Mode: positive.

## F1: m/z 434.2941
TOP:
136.040 [C7H6NO2+]
HIGH:
154.050 [C7H8NO3+] 109.103 141.128 [C9H17O+] 321.248 108.043 [C6H6NO+] 165.129 [C11H17O+]
MID:
147.116 [C11H15+] 133.100 [C10H13+] 138.048
Call: Ion C25H40NO5+, likely [M+H]+ of C25H39NO5; structure open. Class: Benzene and substituted derivatives. A better scan would help confirm this. Estimated probability 0.83. It comes off at 10.8 min.

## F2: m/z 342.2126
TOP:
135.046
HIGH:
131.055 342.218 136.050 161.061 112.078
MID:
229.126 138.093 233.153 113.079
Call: Fragments with one fitting formula: 138.093 C8H12NO+. It comes off at 9.6 min.

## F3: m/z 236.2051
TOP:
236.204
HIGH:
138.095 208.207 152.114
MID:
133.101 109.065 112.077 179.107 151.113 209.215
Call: No annotation. It comes off at 9.2 min.

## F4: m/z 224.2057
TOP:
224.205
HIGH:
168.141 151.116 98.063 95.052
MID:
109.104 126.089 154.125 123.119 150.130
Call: Unassigned. It comes off at 8.8 min.

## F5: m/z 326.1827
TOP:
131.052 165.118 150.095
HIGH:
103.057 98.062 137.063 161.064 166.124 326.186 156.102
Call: Fragments with one fitting formula: 98.062 C5H8NO+. It comes off at 8.7 min.

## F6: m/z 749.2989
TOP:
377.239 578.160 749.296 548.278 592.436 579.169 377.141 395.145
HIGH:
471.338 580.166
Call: Ion C42H46NaO11+, likely [M+Na]+ of C42H46O11; structure open. A better scan would help confirm this. Estimated probability 0.74. It comes off at 10.9 min.
Chance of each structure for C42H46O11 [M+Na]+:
CC(=CCOc1c2c(cc3occc13)OC1(C=C2)OC(CCC(C)=CCOc2c3ccoc3cc3oc(=O)ccc23)C(C)(C)O1)CCC(O)C(C)(C)O, p=27%
Paradisin A, CC(=CCOc1c2ccoc2cc2oc(=O)ccc12)CCC(OC(C)(C)C(O)CCC(C)=CCOc1c2ccoc2cc2oc(=O)ccc12)C(C)(C)O, p=13%
CC(=CCOc1c2c(cc3ccoc13)OC1(C=C2)OC(CCC(C)=CCOc2c3ccoc3cc3oc(=O)ccc23)C(C)(C)O1)CCC(O)C(C)(C)O, p=3%
not listed, p=57%

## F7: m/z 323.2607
TOP:
135.117 [C10H15+ loss of C10H20O3] 247.246 107.087 [C8H11+] 163.151 149.134 [C11H17+ loss of C9H18O3] 121.102 [C9H13+] 265.254 [C18H33O+ loss of C2H2O2] 139.113 [C9H15O+ loss of C11H20O2]
HIGH:
125.096 [C8H13O+ loss of C12H22O2] 177.165 [C13H21+ loss of C7H14O3]
Call: Tentative composition C20H35O3+. A better scan would help confirm this. Estimated probability 0.76. It comes off at 10.4 min.

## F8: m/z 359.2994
TOP:
135.118 [C10H15+] 149.133 [C11H17+] 121.102 [C9H13+] 107.087 [C8H11+] 163.149 [C12H19+ loss of C12H20O2] 109.103 [C8H13+]
HIGH:
359.297 [precursor] 95.087 [C7H11+] 133.103 [C10H13+] 195.139 [C12H19O2+ loss of C12H20]
Call: Tentatively Lithocholic acid, CC(CCC(=O)O)C1CCC2C3CCC4CC(O)CCC4(C)C3CCC12C (C24H40O3, [M+H-H2O]+). Estimated probability 0.59. It comes off at 10.0 min.
Chance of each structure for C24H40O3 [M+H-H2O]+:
Lithocholic acid, CC(CCC(=O)O)C1CCC2C3CCC4CC(O)CCC4(C)C3CCC12C, p=59%
CC(CCC(=O)O)C1CCC2C3CCC4CCCC(O)C4(C)C3CCC12C, p=4%
7alpha-Hydroxy-5beta-cholan-24-oic Acid, CC(CCC(=O)O)C1CCC2C3C(O)CC4CCCCC4(C)C3CCC12C, p=3%
not listed, p=34%

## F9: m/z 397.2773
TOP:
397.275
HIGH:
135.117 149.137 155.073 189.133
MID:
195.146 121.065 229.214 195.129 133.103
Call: Fragments with one fitting formula: 135.117 C10H15+. It comes off at 10.2 min.

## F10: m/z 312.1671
TOP:
169.069 [C9H13OS+ loss of C7H13NO2] 141.073 [C8H13S+ loss of C8H13NO3]
HIGH:
227.075 [C11H15O3S+ loss of C5H11N] 197.064 [C10H13O2S+ loss of C6H13NO] 199.079 [C10H15O2S+ loss of C6H11NO] 131.052 [C6H11OS+ loss of C10H15NO2]
MID:
170.071 142.077 103.057 [C5H11S+] 228.080
Call: Tentative composition C16H26NO3S+. Estimated probability 0.63. It comes off at 8.5 min.

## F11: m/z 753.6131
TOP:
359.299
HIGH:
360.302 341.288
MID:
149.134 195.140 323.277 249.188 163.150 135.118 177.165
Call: The ion is C48H81O6+. Some main peaks are unassigned, so the spectrum may be mixed. It comes off at 10.0 min.

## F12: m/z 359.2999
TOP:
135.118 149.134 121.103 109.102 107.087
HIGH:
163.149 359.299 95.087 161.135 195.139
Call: Fragments with one fitting formula: 149.134 C11H17+, 135.118 C10H15+, 121.103 C9H13+, 109.102 C8H13+, 107.087 C8H11+, 95.087 C7H11+. It comes off at 10.0 min.

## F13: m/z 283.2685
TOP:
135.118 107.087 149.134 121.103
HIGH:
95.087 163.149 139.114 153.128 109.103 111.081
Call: Unassigned. It comes off at 10.3 min.

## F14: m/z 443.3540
TOP:
165.090 [C10H13O2+]
HIGH:
149.097 [C10H13O+] 357.285 121.100 [C9H13+] 137.099 166.101
MID:
135.119 157.102 [C12H13+] 203.180 [C15H23+] 441.306
Call: Tentative composition C29H47O3+. Estimated probability 0.56. It comes off at 11.0 min.
Chance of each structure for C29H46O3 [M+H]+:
CC(C)=CCCC(C)=CCCC(C)=CCCC(C)(O)CCc1c(C)c(O)c(C)c(C)c1O, p=19%
not listed, p=81%

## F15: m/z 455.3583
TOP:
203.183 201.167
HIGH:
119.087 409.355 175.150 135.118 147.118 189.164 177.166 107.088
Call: Mass differences fit CH2O2 to 409.355. Fragments with one fitting formula: 135.118 C10H15+. It comes off at 9.6 min.

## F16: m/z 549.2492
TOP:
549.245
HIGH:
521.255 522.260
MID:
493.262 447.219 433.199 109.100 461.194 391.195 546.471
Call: Mass differences fit CO to 521.255. It comes off at 11.5 min.

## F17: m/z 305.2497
TOP:
201.164 [C15H21+ loss of C5H12O2] 287.239 [C20H31O+ loss of H2O] 107.088
HIGH:
305.253 119.084 [C9H11+ loss of C11H22O2] 145.101 [C11H13+ loss of C9H20O2] 173.131 [C13H17+ loss of C7H16O2] 131.087 [C10H11+ loss of C10H22O2] 269.226 [C20H29+ loss of 2 H2O] 215.184
Call: Tentative composition C20H33O2+. Estimated probability 0.84. It comes off at 10.6 min.

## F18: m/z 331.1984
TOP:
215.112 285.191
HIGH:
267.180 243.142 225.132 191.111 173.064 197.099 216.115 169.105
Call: Mass differences fit CH2O2 to 285.191, CH2O2 + H2O to 267.180. It comes off at 8.7 min.

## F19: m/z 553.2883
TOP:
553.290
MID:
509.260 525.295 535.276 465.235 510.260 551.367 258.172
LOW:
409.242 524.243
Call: Formula candidates: C29H42N2NaO7+ (74% of fragment height). Mass differences fit H2O to 535.276, CO to 525.295. It comes off at 10.3 min.

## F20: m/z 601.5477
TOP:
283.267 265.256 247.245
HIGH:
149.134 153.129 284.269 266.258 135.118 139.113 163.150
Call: Fragments with one fitting formula: 163.150 C12H19+, 149.134 C11H17+, 135.118 C10H15+. It comes off at 10.4 min.

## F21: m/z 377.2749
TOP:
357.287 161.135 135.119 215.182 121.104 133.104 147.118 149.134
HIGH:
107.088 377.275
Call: Fragments with one fitting formula: 149.134 C11H17+. It comes off at 8.5 min.

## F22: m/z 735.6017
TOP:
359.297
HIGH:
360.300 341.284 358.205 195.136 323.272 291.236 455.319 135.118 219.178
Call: Fragments with one fitting formula: 135.118 C10H15+. It comes off at 10.0 min.

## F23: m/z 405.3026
TOP:
151.076 [C9H11O2+]
MID:
191.107 [C12H15O2+] 152.080 123.081 [C8H11O+] 205.125 [C13H17O2+]
LOW:
175.111 387.293 177.089 192.110
Call: [M+H]+ of C25H40O4; probably 11'-Carboxy-gamma-chromanol, Cc1c(O)cc2c(c1C)OC(C)(CCCC(C)CCCC(C)CCC(=O)O)CC2 or a near isomer. Class: Prenol lipids. Estimated probability 0.71. It comes off at 11.1 min.
Chance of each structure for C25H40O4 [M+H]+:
11'-Carboxy-gamma-chromanol, Cc1c(O)cc2c(c1C)OC(C)(CCCC(C)CCCC(C)CCC(=O)O)CC2, p=71%
not listed, p=29%

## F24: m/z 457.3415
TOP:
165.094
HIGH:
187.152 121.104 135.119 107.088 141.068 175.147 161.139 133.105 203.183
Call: Fragments with one fitting formula: 161.139 C6H17N4O+, 135.119 C10H15+. It comes off at 9.0 min.

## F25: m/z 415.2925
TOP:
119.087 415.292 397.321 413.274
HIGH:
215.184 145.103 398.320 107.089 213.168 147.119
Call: Not annotated. It comes off at 8.5 min.

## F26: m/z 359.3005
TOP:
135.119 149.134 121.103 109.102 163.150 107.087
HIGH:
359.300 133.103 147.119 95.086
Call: Fragments with one fitting formula: 121.103 C9H13+, 109.102 C8H13+, 107.087 C8H11+. It comes off at 9.8 min.

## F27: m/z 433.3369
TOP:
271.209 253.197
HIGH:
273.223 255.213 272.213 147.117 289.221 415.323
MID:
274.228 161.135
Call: Mass differences fit H2O to 415.323. It comes off at 9.9 min.

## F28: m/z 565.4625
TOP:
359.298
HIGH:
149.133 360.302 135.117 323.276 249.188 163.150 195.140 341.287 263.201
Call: Fragments with one fitting formula: 163.150 C12H19+, 149.133 C11H17+, 135.117 C10H15+. It comes off at 10.0 min.

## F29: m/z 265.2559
TOP:
121.103 [C9H13+ loss of C9H20O] 107.086 [C8H11+ loss of C10H22O] 135.118 [C10H15+ loss of C8H18O] 163.149 [C12H19+ loss of C6H14O] 149.135 109.103 [C8H13+ loss of C10H20O] 265.256 97.067
HIGH:
95.087 [C7H11+ loss of C11H22O] 247.247
Call: Tentative composition C18H33O+. Estimated probability 0.80. It comes off at 10.4 min.

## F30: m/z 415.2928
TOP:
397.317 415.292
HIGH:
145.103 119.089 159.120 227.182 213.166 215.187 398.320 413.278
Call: Unknown. It comes off at 8.6 min.

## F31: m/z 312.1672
TOP:
169.069 [C9H13OS+ loss of C7H13NO2] 141.073 [C8H13S+ loss of C8H13NO3]
HIGH:
227.076 [C11H15O3S+ loss of C5H11N] 197.064 [C10H13O2S+ loss of C6H13NO] 199.079 [C10H15O2S+ loss of C6H11NO] 131.053 [C6H11OS+ loss of C10H15NO2]
MID:
170.071 142.077 228.078 103.056 [C5H11S+]
Call: Tentative composition C16H26NO3S+. Estimated probability 0.63. It comes off at 8.5 min.

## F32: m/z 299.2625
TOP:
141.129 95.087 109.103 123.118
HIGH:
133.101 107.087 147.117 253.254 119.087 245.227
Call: Fragments with one fitting formula: 123.118 C9H15+, 109.103 C8H13+, 95.087 C7H11+. It comes off at 10.7 min.

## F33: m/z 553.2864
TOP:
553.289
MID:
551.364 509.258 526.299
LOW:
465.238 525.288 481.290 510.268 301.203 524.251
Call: Mass differences fit CO to 525.288. It comes off at 10.2 min.

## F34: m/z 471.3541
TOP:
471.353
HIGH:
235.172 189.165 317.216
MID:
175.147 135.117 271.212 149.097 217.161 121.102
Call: Fragments with one fitting formula: 121.102 C9H13+. It comes off at 9.8 min.

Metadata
Species: Homo sapiens
MS platform: maXis
Study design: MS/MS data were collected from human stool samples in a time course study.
Material: stool
Method: maXis instrument, MS/MS
Dataset: Human Stool Study from Human Stool
Tags: Human, Time Course, Stool
